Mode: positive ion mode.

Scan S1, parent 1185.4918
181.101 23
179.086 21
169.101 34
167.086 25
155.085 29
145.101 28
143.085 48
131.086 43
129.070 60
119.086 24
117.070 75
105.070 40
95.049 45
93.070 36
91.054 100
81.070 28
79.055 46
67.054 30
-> By mass alone: 143.085 C11H11+, 129.070 C10H9+, 117.070 C9H9+, 91.054 C7H7+, 79.055 C6H7+. Possible markers: 91.054 (benzyl or tropylium). Retention time: 300 s.

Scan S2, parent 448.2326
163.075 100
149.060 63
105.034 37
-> Main product ions: 163.075 C10H11O2+, 149.060 C9H9O2+, 105.034 C7H5O+. Ion C24H34NO7+, likely [M+NH4]+ of C24H30O7; structure open. Class: Benzene and substituted derivatives. Retention time: 321 s.

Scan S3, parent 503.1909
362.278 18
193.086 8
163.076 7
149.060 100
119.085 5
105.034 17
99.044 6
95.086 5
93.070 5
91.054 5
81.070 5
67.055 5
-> Main product ions: 149.060 C9H9O2+, 105.034 C7H5O+. Ion C26H31O10+, likely [M+H]+ of C26H30O10; structure open. Retention time: 300 s.
Chance of each structure for C26H30O10 [M+H]+: O=C(CCC(=O)OCCOCCOC(=O)c1ccccc1)OCCOCCOC(=O)c1ccccc1 (in silico) (0.16); something else (0.84)

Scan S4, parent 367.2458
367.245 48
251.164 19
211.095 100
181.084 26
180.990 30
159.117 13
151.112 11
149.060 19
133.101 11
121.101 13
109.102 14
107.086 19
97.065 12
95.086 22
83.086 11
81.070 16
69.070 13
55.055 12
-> Ion C19H36NaO5+, likely [M+Na]+ of C19H36O5; structure open. A better scan would help confirm this. Retention time: 302 s.
Chance of each structure for C19H36O5 [M+Na]+: bempedoic acid, CC(C)(CCCCCC(O)CCCCCC(C)(C)C(=O)O)C(=O)O (0.12); CCCCCCCCCC1OOC(CCCCCCCC(=O)O)O1 (in silico) (0.09); something else (0.79)

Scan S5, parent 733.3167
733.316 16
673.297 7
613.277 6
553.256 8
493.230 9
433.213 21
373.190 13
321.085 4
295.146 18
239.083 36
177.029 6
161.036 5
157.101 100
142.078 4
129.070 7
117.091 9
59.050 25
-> By mass alone: 157.101 C12H13+, 129.070 C10H9+, 59.050 C3H7O+. Retention time: 301 s.

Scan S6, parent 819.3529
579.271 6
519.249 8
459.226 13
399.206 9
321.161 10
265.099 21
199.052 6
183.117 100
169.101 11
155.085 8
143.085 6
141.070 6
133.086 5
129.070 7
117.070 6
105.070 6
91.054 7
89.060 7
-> By mass alone: 169.101 C13H13+, 155.085 C12H11+, 129.070 C10H9+, 91.054 C7H7+, 89.060 C4H9O2+. Retention time: 307 s.

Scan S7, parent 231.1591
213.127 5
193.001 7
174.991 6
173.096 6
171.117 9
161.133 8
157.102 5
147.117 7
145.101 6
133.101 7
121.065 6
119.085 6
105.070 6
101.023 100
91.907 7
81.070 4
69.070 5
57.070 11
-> Fragments: 147.117 C11H15+, 133.101 C10H13+, 119.085 C9H11+, 105.070 C8H9+, 101.023 C4H5O3+, 57.070 C4H9+. [M+H]+ of C12H22O4; best candidate, uncertain: Dibutyl succinate, CCCCOC(=O)CCC(=O)OCCCC. Class: Fatty Acyls. Retention time: 305 s.
Chance of each structure for C12H22O4 [M+H]+: Dibutyl succinate, CCCCOC(=O)CCC(=O)OCCCC (0.55); bis(2-methylpropyl) 2-methylpropanedioate, CC(C)COC(=O)C(C)C(=O)OCC(C)C (0.04); something else (0.41)

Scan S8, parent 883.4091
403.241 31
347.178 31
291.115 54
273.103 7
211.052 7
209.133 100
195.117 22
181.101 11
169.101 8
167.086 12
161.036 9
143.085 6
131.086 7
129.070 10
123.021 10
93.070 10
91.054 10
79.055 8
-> By mass alone: 169.101 C13H13+, 129.070 C10H9+, 93.070 C7H9+, 91.054 C7H7+, 79.055 C6H7+. Retention time: 313 s.

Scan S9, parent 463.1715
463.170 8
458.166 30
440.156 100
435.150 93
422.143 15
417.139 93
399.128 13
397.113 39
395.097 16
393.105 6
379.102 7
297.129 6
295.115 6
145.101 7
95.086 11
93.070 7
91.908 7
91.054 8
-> By mass alone: 145.101 C11H13+, 95.086 C7H11+, 93.070 C7H9+, 91.054 C7H7+. Retention time: 313 s.

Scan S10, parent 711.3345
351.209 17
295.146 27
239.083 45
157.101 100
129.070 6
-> By mass alone: 157.101 C12H13+, 129.070 C10H9+. Ranked ion formulas (unconfirmed): C32H56O15P+ 0.23; C37H52NaO12+ 0.16. Retention time: 301 s.

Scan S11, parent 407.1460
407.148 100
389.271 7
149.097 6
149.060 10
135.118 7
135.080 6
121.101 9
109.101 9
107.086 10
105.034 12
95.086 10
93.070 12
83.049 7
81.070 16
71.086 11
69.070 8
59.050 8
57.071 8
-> Fragments: 105.034 C7H5O+, 93.070 C7H9+, 81.070 C6H9+, 71.086 C5H11+. Tentative composition C22H24NaO6+. Retention time: 307 s.

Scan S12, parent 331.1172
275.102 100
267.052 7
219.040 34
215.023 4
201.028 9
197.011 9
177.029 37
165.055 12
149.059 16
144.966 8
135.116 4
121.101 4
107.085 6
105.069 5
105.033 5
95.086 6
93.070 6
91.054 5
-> Tentative composition C18H19O6+. A better scan would help confirm this. Retention time: 301 s.

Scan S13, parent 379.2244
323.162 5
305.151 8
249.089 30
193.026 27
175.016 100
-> Ranked ion formulas (unconfirmed): C18H36O6P+ 0.68; C23H32NaO3+ 0.12. Top candidate: [M+H]+ of C18H35O6P. Assuming C18H36O6P+: main product ions: 305.151 C14H26O5P+, 249.089 C10H18O5P+, 193.026 C6H10O5P+, 175.016 C6H8O4P+. Retention time: 308 s.

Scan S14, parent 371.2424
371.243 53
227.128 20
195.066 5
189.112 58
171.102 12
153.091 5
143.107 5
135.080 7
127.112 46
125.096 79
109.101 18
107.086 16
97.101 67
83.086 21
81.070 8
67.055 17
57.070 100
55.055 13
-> Fragment formulas: 189.112 C9H17O4+, 125.096 C8H13O+, 97.101 C7H13+, 57.070 C4H9+. Tentative composition C20H35O6+. Retention time: 299 s.

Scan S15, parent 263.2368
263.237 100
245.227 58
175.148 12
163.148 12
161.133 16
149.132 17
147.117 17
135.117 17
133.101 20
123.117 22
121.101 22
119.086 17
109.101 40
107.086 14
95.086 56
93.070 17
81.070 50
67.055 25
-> Neutral losses: H2O to 245.227. Fragments: 245.227 C18H29+, 95.086 C7H11+, 81.070 C6H9+. Composition C18H31O+; not identified further. Class: Fatty Acyls. Retention time: 321 s.

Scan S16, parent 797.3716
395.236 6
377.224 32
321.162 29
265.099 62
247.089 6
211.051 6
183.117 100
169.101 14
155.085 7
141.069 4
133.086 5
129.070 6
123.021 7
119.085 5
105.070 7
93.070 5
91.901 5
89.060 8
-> By mass alone: 169.101 C13H13+, 155.085 C12H11+, 129.070 C10H9+, 105.070 C8H9+, 89.060 C4H9O2+. Retention time: 309 s.

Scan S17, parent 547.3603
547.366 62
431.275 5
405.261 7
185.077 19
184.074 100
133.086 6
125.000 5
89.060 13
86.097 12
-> By mass alone: 133.086 C6H13O3+, 89.060 C4H9O2+, 86.097 C5H12N+. Retention time: 317 s.

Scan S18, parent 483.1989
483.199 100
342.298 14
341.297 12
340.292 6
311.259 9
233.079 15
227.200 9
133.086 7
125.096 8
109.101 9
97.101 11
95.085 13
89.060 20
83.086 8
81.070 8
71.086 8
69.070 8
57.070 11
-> Ion C25H32NaO8+, likely [M+Na]+ of C25H32O8; structure open. A better scan would help confirm this. Retention time: 320 s.

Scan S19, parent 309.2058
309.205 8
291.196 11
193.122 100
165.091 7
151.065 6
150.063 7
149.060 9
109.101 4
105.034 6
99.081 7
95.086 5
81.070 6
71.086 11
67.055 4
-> Neutral losses: H2O to 291.196. Fragment formulas: 291.196 C18H27O3+, 193.122 C12H17O2+. A weak lead: FA 18:4;O2, C18H28O4, [M+H]+. Retention time: 310 s.

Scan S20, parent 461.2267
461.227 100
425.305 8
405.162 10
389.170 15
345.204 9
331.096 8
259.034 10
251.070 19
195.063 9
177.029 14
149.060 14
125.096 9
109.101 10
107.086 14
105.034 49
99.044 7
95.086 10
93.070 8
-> By mass alone: 125.096 C8H13O+, 109.101 C8H13+, 107.086 C8H11+, 95.086 C7H11+, 93.070 C7H9+. Retention time: 298 s.

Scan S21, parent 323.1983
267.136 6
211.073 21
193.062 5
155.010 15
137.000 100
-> Assigned ions: 267.136 C11H24O5P+, 211.073 C7H16O5P+, 155.010 C3H8O5P+, 137.000 C3H6O4P+. [M+H]+ of C15H31O5P, probably butyl 3-dibutoxyphosphorylpropanoate, CCCCOC(=O)CCP(=O)(OCCCC)OCCCC. Class: Organic phosphonic acids and derivatives. Retention time: 312 s.
Chance of each structure for C15H31O5P [M+H]+: butyl 3-dibutoxyphosphorylpropanoate, CCCCOC(=O)CCP(=O)(OCCCC)OCCCC (0.73); something else (0.27)

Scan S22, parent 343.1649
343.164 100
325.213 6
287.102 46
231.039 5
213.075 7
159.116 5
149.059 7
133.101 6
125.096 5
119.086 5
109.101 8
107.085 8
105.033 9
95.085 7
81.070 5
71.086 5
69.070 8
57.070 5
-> Neutral losses: C4H8 to 287.102. By mass alone: 133.101 C10H13+, 109.101 C8H13+, 107.085 C8H11+, 95.085 C7H11+, 69.070 C5H9+. Ranked ion formulas (unconfirmed): C19H23N2O4+ 0.52. Top candidate: [M+H]+ of C19H22N2O4. Retention time: 303 s.

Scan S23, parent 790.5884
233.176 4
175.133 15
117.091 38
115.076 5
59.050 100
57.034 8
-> Assigned ions: 175.133 C9H19O3+, 117.091 C6H13O2+, 59.050 C3H7O+. [M+NH4]+ of C39H80O14, probably CC(O)COC(C)COC(C)COC(C)COC(C)COC(C)COC(C)COC(C)COC(C)COC(C)COC(C)COC(C)COC(C)CO. Class: Organooxygen compounds. Retention time: 310 s.
Chance of each structure for C39H80O14 [M+NH4]+: CC(O)COC(C)COC(C)COC(C)COC(C)COC(C)COC(C)COC(C)COC(C)COC(C)COC(C)COC(C)COC(C)CO (0.77); something else (0.23)

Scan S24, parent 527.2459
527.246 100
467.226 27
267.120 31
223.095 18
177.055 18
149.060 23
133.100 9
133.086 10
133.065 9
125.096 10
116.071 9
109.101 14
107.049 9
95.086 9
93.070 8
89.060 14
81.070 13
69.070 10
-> Neutral losses: C2H4O2 to 467.226. By mass alone: 133.086 C6H13O3+, 109.101 C8H13+, 89.060 C4H9O2+, 81.070 C6H9+, 69.070 C5H9+. Possible markers: 133.086 (polyethylene glycol unit), 89.060 (polyethylene glycol unit). Retention time: 313 s.

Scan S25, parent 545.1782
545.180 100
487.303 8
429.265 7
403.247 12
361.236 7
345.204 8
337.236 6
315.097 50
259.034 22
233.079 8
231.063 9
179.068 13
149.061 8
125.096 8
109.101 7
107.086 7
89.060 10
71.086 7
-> Tentative composition C27H33N2O6S2+. The call may need more than this one scan. Retention time: 298 s.

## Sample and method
Organism or sample type: Homo sapiens
MS platform: Q Exactive
Preparation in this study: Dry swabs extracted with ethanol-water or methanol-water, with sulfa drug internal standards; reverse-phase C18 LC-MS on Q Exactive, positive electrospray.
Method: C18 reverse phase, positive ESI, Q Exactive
Material: saliva swab
Extract: methanol-water (4:1)
Time: day 1
Treatment: bacteriophage therapy with antibiotics
Clinical group: Staphylococcus aureus device infection
Dataset: Bacteriophage
